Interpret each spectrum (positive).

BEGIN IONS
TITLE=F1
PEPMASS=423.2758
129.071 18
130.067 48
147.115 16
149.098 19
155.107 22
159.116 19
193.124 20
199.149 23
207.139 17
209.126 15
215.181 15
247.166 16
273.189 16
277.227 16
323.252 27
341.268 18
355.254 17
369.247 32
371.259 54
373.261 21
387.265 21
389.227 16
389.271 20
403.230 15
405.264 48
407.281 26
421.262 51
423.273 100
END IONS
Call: The ion is C24H39O6+. A better scan would help confirm this. RT = 330 s

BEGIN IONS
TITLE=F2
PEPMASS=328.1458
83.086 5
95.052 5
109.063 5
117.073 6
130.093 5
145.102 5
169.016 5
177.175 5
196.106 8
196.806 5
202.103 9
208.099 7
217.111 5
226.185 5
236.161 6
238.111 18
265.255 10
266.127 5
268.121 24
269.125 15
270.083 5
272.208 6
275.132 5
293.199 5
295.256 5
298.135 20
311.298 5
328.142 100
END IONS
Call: Neutral losses: CH2O to 298.135, C5H8O4 to 196.106. Small ions: 83.086 C6H11+. RT = 331 s

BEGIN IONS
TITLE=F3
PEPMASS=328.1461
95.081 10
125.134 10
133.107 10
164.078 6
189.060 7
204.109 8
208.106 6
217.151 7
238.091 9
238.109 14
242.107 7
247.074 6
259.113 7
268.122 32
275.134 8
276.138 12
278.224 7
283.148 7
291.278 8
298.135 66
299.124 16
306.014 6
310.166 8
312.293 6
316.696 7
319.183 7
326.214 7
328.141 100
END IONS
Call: Ranked ion formulas (unconfirmed): C18H19FN3O2+ (51% of fragment height). Neutral losses: CH2O to 298.135. Small ions: 125.134 C9H17+. RT = 332 s

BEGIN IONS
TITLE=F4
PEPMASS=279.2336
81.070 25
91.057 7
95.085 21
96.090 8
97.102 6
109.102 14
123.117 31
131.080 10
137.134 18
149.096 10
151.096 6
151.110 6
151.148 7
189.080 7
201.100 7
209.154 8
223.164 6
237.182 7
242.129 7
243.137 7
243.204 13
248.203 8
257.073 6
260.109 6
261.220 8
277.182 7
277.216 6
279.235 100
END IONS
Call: Ranked ion formulas (unconfirmed): C18H31O2+ (49% of fragment height). Assuming C18H31O2+: fragments: 209.154 C13H21O2+, 151.148 C11H19+, 149.096 C10H13O+, 137.134 C10H17+, 123.117 C9H15+, 109.102 C8H13+, 97.102 C7H13+, 95.085 C7H11+, 81.070 C6H9+. RT = 332 s

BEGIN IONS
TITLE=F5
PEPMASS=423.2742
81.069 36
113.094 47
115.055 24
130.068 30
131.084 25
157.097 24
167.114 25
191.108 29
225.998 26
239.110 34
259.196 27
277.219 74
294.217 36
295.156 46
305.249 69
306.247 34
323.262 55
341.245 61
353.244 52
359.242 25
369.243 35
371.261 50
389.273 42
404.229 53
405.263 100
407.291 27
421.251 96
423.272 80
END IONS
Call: The ion is C24H39O6+. A better scan would help confirm this. RT = 332 s

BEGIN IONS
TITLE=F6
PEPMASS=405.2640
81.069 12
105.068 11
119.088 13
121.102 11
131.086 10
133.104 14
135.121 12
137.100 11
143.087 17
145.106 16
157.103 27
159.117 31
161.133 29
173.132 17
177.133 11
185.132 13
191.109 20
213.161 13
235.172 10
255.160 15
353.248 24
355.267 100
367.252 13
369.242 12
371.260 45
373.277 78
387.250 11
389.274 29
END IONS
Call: The ion is C24H37O5+. RT = 333 s

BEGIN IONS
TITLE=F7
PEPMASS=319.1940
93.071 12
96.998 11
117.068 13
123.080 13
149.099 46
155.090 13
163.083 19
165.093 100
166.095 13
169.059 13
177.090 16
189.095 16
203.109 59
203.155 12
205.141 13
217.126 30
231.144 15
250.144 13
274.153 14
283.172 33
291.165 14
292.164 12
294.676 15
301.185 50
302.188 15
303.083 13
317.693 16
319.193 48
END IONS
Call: The ion is C19H27O4+. A better scan would help confirm this. RT = 333 s

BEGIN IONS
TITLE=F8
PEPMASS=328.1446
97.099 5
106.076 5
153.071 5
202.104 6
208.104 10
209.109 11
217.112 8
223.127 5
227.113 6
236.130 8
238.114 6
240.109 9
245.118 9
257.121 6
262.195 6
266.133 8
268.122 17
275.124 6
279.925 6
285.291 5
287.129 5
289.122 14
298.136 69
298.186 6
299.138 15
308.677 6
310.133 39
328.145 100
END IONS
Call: Neutral losses: H2O to 310.133, CH2O to 298.136, C2H4O2 to 268.122. RT = 334 s

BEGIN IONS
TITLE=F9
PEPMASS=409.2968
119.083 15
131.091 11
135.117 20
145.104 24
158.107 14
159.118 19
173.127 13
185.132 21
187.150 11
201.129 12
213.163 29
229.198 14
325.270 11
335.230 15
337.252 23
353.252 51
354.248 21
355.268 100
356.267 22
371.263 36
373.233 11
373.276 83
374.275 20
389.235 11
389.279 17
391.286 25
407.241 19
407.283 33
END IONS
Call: Likely Muricholic acid, CC(CCC(=O)O)C1CCC2C3C(O)C(O)C4CC(O)CCC4(C)C3CCC12C or a close isomer (C24H40O5, [M+H]+). RT = 335 s

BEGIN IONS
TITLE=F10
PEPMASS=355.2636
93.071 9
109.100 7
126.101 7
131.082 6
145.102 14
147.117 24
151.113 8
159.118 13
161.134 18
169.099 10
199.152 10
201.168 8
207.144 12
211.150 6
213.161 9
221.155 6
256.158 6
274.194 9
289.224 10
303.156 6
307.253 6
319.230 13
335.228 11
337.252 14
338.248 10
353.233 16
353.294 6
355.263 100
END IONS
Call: Tentative composition C24H35O2+. May be an in-source fragment. RT = 335 s

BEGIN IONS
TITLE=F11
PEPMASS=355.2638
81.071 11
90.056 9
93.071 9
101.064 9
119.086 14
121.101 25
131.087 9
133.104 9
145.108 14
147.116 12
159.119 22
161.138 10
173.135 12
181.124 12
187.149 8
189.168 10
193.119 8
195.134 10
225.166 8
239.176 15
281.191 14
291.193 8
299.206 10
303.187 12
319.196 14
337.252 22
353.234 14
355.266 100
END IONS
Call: Tentative composition C24H35O2+. May be an in-source fragment. RT = 336 s

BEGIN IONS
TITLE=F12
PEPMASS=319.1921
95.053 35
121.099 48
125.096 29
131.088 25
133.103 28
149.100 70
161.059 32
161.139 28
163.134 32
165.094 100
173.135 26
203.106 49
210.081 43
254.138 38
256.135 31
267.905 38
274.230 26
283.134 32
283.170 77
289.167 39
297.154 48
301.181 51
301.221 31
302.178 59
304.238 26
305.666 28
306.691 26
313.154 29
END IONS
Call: Neutral losses: H2O to 301.181, 2 H2O to 283.170, C6H10O4 to 173.135. Small ions: 133.103 C10H13+. RT = 336 s

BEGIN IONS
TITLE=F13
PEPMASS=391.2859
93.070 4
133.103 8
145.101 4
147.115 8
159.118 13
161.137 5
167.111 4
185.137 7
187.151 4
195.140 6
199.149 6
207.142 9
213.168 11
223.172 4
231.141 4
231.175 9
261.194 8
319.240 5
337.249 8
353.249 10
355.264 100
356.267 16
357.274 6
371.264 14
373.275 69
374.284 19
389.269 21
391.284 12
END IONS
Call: [M+H-H2O]+ of C24H40O5; a weak lead is cholic acid, CC(CCC(=O)O)C1CCC2C3C(O)CC4CC(O)CCC4(C)C3CC(O)C12C or something close to it. Class: Steroids and steroid derivatives. (p = 0.58). RT = 337 s.
Peak assignments: m/z 93.070 C7H9+; m/z 133.103 C10H13+; m/z 145.101 C11H13+; m/z 159.118 C12H15+; m/z 195.140 C12H19O2+; m/z 199.149 C15H19+; m/z 231.175 C16H23O+; m/z 355.264 C24H35O2+ loss of 2 H2O; m/z 373.275 C24H37O3+ loss of H2O; m/z 391.284 C24H39O4+ (precursor)
Structure candidates, most likely first: 3beta-Hydroxy-11-oxo-5beta-cholan-24-oic Acid, CC(CCC(=O)O)C1CCC2C3CCC4CC(O)CCC4(C)C3C(=O)CC12C as [M+H]+ (6%); cholic acid, CC(CCC(=O)O)C1CCC2C3C(O)CC4CC(O)CCC4(C)C3CC(O)C12C as [M+H-H2O]+ (4%); 3a,7k-chenodeoxy-cholic-acid, CC(CCC(=O)O)C1CCC2C3C(=O)CC4CC(O)CCC4(C)C3CCC12C as [M+H]+ (4%); other (86%)

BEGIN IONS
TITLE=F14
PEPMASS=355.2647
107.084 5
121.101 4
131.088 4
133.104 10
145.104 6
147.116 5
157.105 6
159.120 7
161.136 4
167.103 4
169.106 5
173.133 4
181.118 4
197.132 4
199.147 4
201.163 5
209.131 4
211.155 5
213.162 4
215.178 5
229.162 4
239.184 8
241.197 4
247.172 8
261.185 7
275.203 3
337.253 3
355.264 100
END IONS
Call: The ion is C24H35O2+. May be an in-source fragment. RT = 337 s

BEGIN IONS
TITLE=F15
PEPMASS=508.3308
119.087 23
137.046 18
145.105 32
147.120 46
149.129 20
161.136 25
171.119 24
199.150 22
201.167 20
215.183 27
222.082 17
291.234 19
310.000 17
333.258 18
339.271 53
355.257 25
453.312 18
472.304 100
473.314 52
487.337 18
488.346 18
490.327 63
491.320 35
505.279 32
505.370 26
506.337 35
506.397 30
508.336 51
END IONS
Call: Small ions: 119.087 C9H11+. RT = 342 s

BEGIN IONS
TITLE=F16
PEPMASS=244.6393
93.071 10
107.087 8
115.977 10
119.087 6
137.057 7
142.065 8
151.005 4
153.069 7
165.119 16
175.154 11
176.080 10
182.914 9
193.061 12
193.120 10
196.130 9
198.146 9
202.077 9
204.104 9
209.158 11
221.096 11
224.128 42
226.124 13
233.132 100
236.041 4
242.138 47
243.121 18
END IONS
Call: No confident match or formula. RT = 343 s

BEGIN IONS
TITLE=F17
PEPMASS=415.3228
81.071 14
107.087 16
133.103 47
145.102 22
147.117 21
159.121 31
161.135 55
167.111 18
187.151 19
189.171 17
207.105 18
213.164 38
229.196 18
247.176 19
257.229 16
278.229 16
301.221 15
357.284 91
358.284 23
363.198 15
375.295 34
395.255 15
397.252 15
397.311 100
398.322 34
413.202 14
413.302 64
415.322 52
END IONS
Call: The ion is C27H43O3+. RT = 344 s

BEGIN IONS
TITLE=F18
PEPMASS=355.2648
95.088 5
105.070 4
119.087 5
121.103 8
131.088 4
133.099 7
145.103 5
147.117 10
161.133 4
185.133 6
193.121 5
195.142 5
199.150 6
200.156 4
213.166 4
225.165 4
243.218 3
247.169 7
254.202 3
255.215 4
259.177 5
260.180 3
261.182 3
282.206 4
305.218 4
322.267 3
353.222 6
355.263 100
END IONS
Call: Tentative composition C24H35O2+. RT = 345 s

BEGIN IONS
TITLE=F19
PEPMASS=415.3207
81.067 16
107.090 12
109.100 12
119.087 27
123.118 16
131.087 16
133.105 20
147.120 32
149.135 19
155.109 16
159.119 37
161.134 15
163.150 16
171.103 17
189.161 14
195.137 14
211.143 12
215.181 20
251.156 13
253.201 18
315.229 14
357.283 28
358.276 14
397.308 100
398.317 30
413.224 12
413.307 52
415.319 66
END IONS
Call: The ion is C27H43O3+. RT = 346 s

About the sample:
Organism: Mus musculus
Acquired on: maXis
Sample: strain: C57Bl/6; extract: ethanol-water (9:1); time: 11 months; antibiotics: none; treatment: high-fat diet; method: reverse phase C18, ESI positive, maXis Impact HD; genotype: Cd8a knockout; health: NASH, HCC, CD8KO; material: feces
Data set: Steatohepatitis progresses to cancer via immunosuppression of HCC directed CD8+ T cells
